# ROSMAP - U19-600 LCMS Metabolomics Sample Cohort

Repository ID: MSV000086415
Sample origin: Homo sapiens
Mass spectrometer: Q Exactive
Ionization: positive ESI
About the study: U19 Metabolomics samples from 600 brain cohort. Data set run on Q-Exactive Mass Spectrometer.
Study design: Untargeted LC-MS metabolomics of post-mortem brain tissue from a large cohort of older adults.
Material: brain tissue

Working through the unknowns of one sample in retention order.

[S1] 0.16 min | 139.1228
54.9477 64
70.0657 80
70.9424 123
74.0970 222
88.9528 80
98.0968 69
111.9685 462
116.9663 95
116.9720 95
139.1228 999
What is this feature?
Best ion formula, uncertain: C8H15N2+. This ion alone may not settle the call.

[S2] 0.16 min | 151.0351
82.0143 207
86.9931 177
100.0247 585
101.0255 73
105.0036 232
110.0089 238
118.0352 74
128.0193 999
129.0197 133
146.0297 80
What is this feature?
Likely magnesium adduct ion: MgC5H7N2O2+.

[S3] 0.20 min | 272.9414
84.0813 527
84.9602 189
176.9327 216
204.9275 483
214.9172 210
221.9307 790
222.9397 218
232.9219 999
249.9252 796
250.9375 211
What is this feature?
Likely inorganic or metal-containing ion.

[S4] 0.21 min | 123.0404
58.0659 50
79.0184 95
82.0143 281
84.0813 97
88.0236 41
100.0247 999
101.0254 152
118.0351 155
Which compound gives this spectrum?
Likely magnesium adduct ion: MgC4H7N2O+.

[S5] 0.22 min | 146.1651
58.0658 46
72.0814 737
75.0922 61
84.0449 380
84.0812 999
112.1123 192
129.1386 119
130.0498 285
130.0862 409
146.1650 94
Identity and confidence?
Mass differences fit NH3 to 129.1386. Fragment formulas: 129.1386 C7H17N2+, 72.0814 C4H10N+. The ion is C7H20N3+. Much of the strong signal is not assigned to this ion.

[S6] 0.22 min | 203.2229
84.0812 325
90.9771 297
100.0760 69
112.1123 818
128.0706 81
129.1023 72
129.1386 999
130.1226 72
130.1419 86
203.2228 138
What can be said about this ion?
[M+H]+ of C10H26N4, probably Spermine, NCCCNCCCCNCCCN. Likely class: Organonitrogen compounds. This scan alone may not settle the call.
Possible structures for C10H26N4 [M+H]+ (probability): Spermine, NCCCNCCCCNCCCN (79%) | something else (21%)

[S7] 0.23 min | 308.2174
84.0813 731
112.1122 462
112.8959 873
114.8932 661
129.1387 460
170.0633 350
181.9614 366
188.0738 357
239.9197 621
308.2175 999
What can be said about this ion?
Peaks explained: 129.1387 C7H17N2+, 112.1122 C7H14N+, 84.0813 C5H10N+. Best ion formula, uncertain: C13H30N3O5+. Much of the strong signal is not assigned to this ion.

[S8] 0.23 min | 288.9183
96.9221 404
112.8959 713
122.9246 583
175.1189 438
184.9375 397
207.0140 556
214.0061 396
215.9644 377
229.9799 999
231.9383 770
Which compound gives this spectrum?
Likely inorganic or metal-containing ion. This scan alone may not settle the call.

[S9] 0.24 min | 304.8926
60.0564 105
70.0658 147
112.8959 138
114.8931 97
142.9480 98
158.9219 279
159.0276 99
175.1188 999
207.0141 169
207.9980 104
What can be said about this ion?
Likely inorganic or metal-containing ion. This scan alone may not settle the call.

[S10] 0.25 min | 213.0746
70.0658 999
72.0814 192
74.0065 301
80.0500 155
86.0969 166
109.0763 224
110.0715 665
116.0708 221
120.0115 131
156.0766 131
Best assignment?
[M+K]+ of C6H14N4O2; best candidate, uncertain: Arginine, NC(N)=NCCCC(N)C(=O)O. This scan alone may not settle the call.
Possible structures for C6H14N4O2 [M+K]+ (probability): Arginine, NC(N)=NCCCC(N)C(=O)O (53%) | something else (47%)

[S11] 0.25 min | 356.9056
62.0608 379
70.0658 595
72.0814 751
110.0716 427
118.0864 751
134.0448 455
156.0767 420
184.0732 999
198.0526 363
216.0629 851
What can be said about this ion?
Likely inorganic or metal-containing ion. This scan alone may not settle the call.

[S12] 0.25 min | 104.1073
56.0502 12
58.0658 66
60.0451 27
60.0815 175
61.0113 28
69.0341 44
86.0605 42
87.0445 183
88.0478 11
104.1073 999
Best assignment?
Mass differences fit C2H6O to 58.0658. Assigned ions: 60.0815 C3H10N+, 60.0451 C2H6NO+, 58.0658 C3H8N+, 56.0502 C3H6N+. The ion is C5H14NO+.

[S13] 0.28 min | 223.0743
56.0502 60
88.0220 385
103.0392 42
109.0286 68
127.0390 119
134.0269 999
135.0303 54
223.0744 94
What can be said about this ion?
Peaks explained: 134.0269 C4H8NO2S+, 127.0390 C6H7O3+, 109.0286 C6H5O2+, 88.0220 C3H6NS+. [M+H]+ of C7H14N2O4S, probably Cystathionine, NC(CCSCC(N)C(=O)O)C(=O)O.
Possible structures for C7H14N2O4S [M+H]+ (probability): Cystathionine, NC(CCSCC(N)C(=O)O)C(=O)O (83%) | something else (17%)

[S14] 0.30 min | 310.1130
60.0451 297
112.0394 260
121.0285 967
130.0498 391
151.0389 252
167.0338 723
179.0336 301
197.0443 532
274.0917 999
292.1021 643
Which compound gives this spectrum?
Mass differences fit H2O to 292.1021, 2 H2O to 274.0917, C6H12O6 to 130.0498. Main product ions: 274.0917 C11H16NO7+, 197.0443 C9H9O5+, 167.0338 C8H7O4+, 121.0285 C7H5O2+. [M+H]+ of C11H19NO9; best candidate, uncertain: N-acetylneuraminate, CC(=O)NC1C(O)CC(O)(C(=O)O)OC1C(O)C(O)CO.
Possible structures for C11H19NO9 [M+H]+ (probability): N-acetylneuraminate, CC(=O)NC1C(O)CC(O)(C(=O)O)OC1C(O)C(O)CO (62%) | Aceneuramic acid, CC(=O)NC(C(O)CC(=O)C(=O)O)C(O)C(O)C(O)CO (8%) | CC(=O)NC(C(O)C(O)CO)C1OC(O)(C(=O)O)CC1O (4%) | CC(=O)NC1C(O)CC2(OC1C(O)C(O)CO)OC2(O)O (3%) | something else (23%)

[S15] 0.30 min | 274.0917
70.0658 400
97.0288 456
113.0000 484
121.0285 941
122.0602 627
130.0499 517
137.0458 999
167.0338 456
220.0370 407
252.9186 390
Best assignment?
Fragments: 167.0338 C8H7O4+, 130.0499 C5H8NO3+, 122.0602 C7H8NO+, 121.0285 C7H5O2+, 97.0288 C5H5O2+, 70.0658 C4H8N+. Best ion formula, uncertain: C11H16NO7+.
Possible structures (probability): N-acetylneuraminate, CC(=O)NC1C(O)CC(O)(C(=O)O)OC1C(O)C(O)CO as [M+H-2H2O]+ (30%) | 5-N-Acetyl-2-deoxy-2,3-didehydro-neuraminic acid, CC(=O)NC1C(O)C=C(C(=O)O)OC1C(O)C(O)CO as [M+H-H2O]+ (11%) | CC1=NC2C(C=C(C(=O)O)OC2C(O)C(O)CO)O1 as [M+H]+ (3%) | something else (56%)

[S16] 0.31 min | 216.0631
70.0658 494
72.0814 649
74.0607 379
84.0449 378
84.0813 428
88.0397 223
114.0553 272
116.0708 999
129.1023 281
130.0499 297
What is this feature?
[M+H]+ of C5H14NO6P, probably glycerol-3-phosphoethanolamine, NCCOP(=O)(O)OCC(O)CO. This scan alone may not settle the call.
Possible structures for C5H14NO6P [M+H]+ (probability): glycerol-3-phosphoethanolamine, NCCOP(=O)(O)OCC(O)CO (82%) | something else (18%)

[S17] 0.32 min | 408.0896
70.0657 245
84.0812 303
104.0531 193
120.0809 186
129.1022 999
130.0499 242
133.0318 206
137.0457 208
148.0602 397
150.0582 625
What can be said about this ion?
Fragments with one fitting formula: 137.0457 C5H5N4O+, 130.0499 C5H8NO3+, 129.1022 C6H13N2O+, 120.0809 C8H10N+, 84.0812 C5H10N+. Possible markers: 120.0809 (phenylalanine immonium), 84.0812 (lysine or pipecolate immonium).

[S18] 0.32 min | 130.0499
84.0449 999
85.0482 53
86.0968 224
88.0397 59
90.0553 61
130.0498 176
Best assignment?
Mass differences fit CH2O2 to 84.0449. Assigned ions: 88.0397 C3H6NO2+, 84.0449 C4H6NO+. Likely Pyroglutamic acid, O=C1CCC(C(=O)O)N1 or a close isomer (C5H7NO3, [M+H]+). Likely class: Carboxylic acids and derivatives.
Possible structures for C5H7NO3 [M+H]+ (probability): Pyroglutamic acid, O=C1CCC(C(=O)O)N1 (38%) | 4-hydroxy-2,3-dihydro-1H-pyrrole-2-carboxylic acid, O=C(O)C1CC(O)=CN1 (3%) | something else (59%)

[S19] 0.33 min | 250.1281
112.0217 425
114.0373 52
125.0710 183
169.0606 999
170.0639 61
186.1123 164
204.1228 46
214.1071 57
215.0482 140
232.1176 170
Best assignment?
Mass differences fit H2O to 232.1176, CH2O2 + H2O to 186.1123. Fragment formulas: 232.1176 C10H18NO5+, 186.1123 C9H16NO3+. Best ion formula, uncertain: C10H20NO6+. Much of the strong signal is not assigned to this ion.

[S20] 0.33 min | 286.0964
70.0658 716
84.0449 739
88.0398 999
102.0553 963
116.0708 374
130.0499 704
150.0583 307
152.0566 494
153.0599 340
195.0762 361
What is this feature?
Best ion formula, uncertain: C10H16N5O3S+. This ion alone may not settle the call.

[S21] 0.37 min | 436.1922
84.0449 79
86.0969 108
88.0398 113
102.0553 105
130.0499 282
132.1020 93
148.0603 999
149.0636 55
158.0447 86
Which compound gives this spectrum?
Candidate ion formulas, none certain: C17H30N3O10+ (score 0.83, explains 88%). Top candidate: [M+H]+ of C17H29N3O10. Under C17H30N3O10+: peaks explained: 148.0603 C5H10NO4+, 130.0499 C5H8NO3+, 88.0398 C3H6NO2+.

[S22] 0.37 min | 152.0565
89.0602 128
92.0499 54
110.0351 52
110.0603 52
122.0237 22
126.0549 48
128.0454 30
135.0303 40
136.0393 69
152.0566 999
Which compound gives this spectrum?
Mass differences fit NH3 to 135.0303. Peaks explained: 135.0303 C5H3N4O+, 110.0351 C4H4N3O+. The ion is C5H6N5O+.

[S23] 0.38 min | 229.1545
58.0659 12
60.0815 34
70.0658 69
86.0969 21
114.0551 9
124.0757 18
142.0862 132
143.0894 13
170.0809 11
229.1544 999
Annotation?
Peaks explained: 142.0862 C7H12NO2+, 86.0969 C5H12N+, 70.0658 C4H8N+, 60.0815 C3H10N+. [M]+ of C11H21N2O3, probably Tmap, CC(C(=O)N1CCCC1C(=O)[O-])[N+](C)(C)C. Likely class: Carboxylic acids and derivatives.
Possible structures for C11H20N2O3 [M]+ (probability): Tmap, CC(C(=O)N1CCCC1C(=O)[O-])[N+](C)(C)C (70%) | something else (30%)

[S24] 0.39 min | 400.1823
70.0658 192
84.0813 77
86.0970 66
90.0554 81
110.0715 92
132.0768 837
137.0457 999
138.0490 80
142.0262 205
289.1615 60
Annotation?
Fragments with one fitting formula: 137.0457 C5H5N4O+, 110.0715 C5H8N3+, 90.0554 C3H8NO2+, 86.0970 C5H12N+, 84.0813 C5H10N+. Candidate ion formulas, none certain: C16H26N5O7+ (score 0.13, explains 79%).

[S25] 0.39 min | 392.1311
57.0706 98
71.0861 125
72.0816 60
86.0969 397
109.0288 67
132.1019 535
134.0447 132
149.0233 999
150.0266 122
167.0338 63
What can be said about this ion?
Fragments with one fitting formula: 149.0233 C8H5O3+, 132.1019 C6H14NO2+, 109.0288 C6H5O2+, 86.0969 C5H12N+, 71.0861 C5H11+. Possible markers: 149.0233 (phthalate), 86.0969 (leucine or isoleucine immonium). Candidate ion formulas, none certain: C17H23NNaO8+ (score 0.29, explains 77%); C14H27KNO9+ (score 0.21, explains 77%).

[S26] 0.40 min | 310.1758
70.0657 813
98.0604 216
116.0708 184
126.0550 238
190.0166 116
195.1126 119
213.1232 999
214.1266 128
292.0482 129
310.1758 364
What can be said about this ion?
Likely Pro-Pro-Pro, O=C(O)C1CCCN1C(=O)C1CCCN1C(=O)C1CCCN1 or a close isomer (C15H23N3O4, [M+H]+). Likely class: Polypeptides.
Possible structures for C15H23N3O4 [M+H]+ (probability): Pro-Pro-Pro, O=C(O)C1CCCN1C(=O)C1CCCN1C(=O)C1CCCN1 (76%) | something else (24%)

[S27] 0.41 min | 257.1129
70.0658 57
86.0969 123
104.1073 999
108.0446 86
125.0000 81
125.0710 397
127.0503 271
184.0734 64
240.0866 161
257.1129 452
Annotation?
Mass differences fit NH3 to 240.0866, C5H8O4 to 125.0710. Fragment formulas: 125.0710 C6H9N2O+, 104.1073 C5H14NO+. [M+H]+ of C11H16N2O5; best candidate, uncertain: 1-(beta-Ribofuranosyl)-1,4-dihydronicotinamide, NC(=O)C1=CN(C2OC(CO)C(O)C2O)C=CC1.
Possible structures for C11H16N2O5 [M+H]+ (probability): 1-(beta-Ribofuranosyl)-1,4-dihydronicotinamide, NC(=O)C1=CN(C2OC(CO)C(O)C2O)C=CC1 (61%) | something else (39%)

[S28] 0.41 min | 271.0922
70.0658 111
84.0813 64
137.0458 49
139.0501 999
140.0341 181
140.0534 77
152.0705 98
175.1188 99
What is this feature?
Mass differences fit C5H8O4 to 139.0501. Peaks explained: 140.0341 C6H6NO3+, 139.0501 C6H7N2O2+, 70.0658 C4H8N+. Likely formula C11H14N2O6 ([M+H]+, ion C11H15N2O6+).
Possible structures for C11H14N2O6 [M+H]+ (probability): 1 Beta-ribofuranosylpyridin-4-one 3-carboxamide, NC(=O)c1cn(C2OC(CO)C(O)C2O)ccc1=O (13%) | something else (87%)

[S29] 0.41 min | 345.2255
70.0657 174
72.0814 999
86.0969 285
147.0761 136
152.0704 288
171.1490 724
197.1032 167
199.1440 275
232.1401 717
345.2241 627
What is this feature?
Fragments with one fitting formula: 171.1490 C9H19N2O+, 152.0704 C8H10NO2+, 86.0969 C5H12N+, 72.0814 C4H10N+, 70.0657 C4H8N+. Possible markers: 86.0969 (leucine or isoleucine immonium), 70.0657 (proline immonium).

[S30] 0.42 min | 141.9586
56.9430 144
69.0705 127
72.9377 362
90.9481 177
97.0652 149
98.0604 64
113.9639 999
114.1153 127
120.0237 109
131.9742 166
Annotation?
Likely inorganic or metal-containing ion.
